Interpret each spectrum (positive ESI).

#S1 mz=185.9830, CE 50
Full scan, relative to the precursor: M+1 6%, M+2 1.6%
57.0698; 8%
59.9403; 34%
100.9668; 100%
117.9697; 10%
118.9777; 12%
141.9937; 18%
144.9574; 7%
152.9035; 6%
Likely inorganic or metal-containing ion. Confidence 0.80. RT 410 s.

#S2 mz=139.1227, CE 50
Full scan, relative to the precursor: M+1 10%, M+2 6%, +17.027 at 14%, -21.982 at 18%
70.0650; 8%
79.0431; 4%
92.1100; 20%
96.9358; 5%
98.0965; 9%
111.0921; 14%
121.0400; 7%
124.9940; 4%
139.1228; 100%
Ion formula C8H15N2+; adduct and structure open. RT 410 s.

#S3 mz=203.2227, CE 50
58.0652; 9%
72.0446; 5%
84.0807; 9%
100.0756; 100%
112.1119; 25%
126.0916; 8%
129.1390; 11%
Tentative composition C10H27N4+. The spectrum may be mixed. RT 410 s.

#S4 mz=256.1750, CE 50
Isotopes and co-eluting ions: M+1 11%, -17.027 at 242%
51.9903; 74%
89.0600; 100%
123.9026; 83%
Ion formula C10H26NO6+; adduct and structure open. This ion alone may not settle the call. RT 410 s.

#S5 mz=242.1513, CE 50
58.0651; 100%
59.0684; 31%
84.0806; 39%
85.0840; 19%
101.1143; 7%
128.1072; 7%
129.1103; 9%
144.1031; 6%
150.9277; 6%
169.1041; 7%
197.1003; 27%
Low-mass fragments fit 128.1072 C7H14NO+, 84.0806 C5H10N+, 58.0651 C3H8N+. No confident formula. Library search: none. The spectrum may be mixed. RT 410 s.

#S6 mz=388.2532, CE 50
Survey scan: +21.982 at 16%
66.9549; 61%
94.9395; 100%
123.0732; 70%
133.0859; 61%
Tentative composition C16H38NO9+. Much of the strong signal is not assigned to this ion. RT 410 s.

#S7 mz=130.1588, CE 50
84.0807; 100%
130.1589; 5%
Tentative composition C8H20N+. Much of the strong signal is not assigned to this ion. The spectrum may be mixed. RT 411 s.

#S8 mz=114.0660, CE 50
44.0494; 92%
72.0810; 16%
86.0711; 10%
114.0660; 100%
Likely Creatinine, CN1CC(=O)NC1=N (C4H7N3O, [M+H]+). Confidence 0.87. RT 411 s.
Peak assignments: 44.0494: C2H6N+; 86.0711: C3H8N3+; 114.0660: C4H8N3O+ (precursor)
Structure candidates for C4H7N3O [M+H]+, most likely first: 87% Creatinine, CN1CC(=O)NC1=N; 13% not listed

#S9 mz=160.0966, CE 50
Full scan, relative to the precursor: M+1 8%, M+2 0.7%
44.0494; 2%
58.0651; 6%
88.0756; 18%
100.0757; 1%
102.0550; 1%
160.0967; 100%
Likely Betonicine, C[N+]1(C)CC(O)CC1C(=O)[O-] (C7H13NO3, [M+H]+). Confidence 0.86. RT 412 s.
Peak assignments: 44.0494: C2H6N+; 58.0651: C3H8N+ dimethyliminium; 88.0756: C4H10NO+; 100.0757: C5H10NO+; 102.0550: C4H8NO2+; 160.0967: C7H14NO3+ (precursor)
Structure candidates, most likely first: 86% Betonicine, C[N+]1(C)CC(O)CC1C(=O)[O-] as [M+H]+; 5% 4-methyl-1,4-oxazepane-6-carboxylic acid, CN1CCOCC(C(=O)O)C1 as [M+H]+; 4% 4-hydroxy-1,1-dimethyl-3-pyrrolidin-1-iumcarboxylic acid, C[N+]1(C)CC(O)C(C(=O)O)C1 as [M]+; 5% not listed

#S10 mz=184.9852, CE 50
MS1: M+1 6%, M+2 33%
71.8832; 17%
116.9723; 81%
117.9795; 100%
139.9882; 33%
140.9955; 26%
Likely inorganic or metal-containing ion. Confidence 0.65. RT 412 s.

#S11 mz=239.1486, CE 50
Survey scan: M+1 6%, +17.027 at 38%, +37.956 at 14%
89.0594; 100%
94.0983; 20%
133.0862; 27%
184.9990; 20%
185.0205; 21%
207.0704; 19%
[M+H]+ of C10H22O6; best candidate, uncertain: pentaethylene glycol, OCCOCCOCCOCCOCCO. Likely class: Organooxygen compounds. Confidence 0.57. RT 412 s.
Peak assignments: 89.0594: C4H9O2+; 133.0862: C6H13O3+
Structure candidates for C10H22O6 [M+H]+, most likely first: 57% pentaethylene glycol, OCCOCCOCCOCCOCCO; 43% not listed

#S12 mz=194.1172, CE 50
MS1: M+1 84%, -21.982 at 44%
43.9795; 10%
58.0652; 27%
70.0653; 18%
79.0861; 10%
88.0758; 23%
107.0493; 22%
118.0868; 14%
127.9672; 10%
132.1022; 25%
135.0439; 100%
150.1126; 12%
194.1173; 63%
Precursor loses C3H9N to 135.0439. Low-mass fragments fit 132.1022 C6H14NO2+, 107.0493 C7H7O+, 88.0758 C4H10NO+, 70.0653 C4H8N+, 58.0652 C3H8N+. No confident formula. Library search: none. RT 412 s.

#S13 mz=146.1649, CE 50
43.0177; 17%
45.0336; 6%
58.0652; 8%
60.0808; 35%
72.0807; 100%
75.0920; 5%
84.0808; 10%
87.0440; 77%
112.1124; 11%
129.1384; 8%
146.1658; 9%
Likely spermidine, NCCCCNCCCN (C7H19N3, [M+H]+). Confidence 0.75. The spectrum may be mixed. RT 412 s.
Peak assignments: 58.0652: C3H8N+; 60.0808: C3H10N+; 72.0807: C4H10N+ from *CCCCN; 75.0920: C3H11N2+; 129.1384: C7H17N2+; 146.1658: C7H20N3+ (precursor)
Structure candidates for C7H19N3 [M+H]+, most likely first: 75% spermidine, NCCCCNCCCN; 25% not listed

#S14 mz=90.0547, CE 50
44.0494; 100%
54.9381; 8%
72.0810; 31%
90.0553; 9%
Likely formula C3H7NO2 ([M+H]+, ion C3H8NO2+). Confidence 0.83. RT 412 s.
Peak assignments: 44.0494: C2H6N+; 90.0553: C3H8NO2+ (precursor)
Structure candidates for C3H7NO2 [M+H]+, most likely first: 30% beta-Alanine, NCCC(=O)O; 4% Alanine, CC(N)C(=O)O; 66% not listed

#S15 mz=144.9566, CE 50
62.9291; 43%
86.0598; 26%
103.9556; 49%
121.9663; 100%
Likely inorganic or metal-containing ion. This scan alone may not settle the call. Confidence 0.78. The spectrum may be mixed. RT 412 s.

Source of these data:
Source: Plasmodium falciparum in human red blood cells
MS platform: Thermo Orbitrap Exploris 240
Material: red blood cells
Strain: PfD7-GFP
Dose: 41 µM
Health: infected
Time: 12 h
Sample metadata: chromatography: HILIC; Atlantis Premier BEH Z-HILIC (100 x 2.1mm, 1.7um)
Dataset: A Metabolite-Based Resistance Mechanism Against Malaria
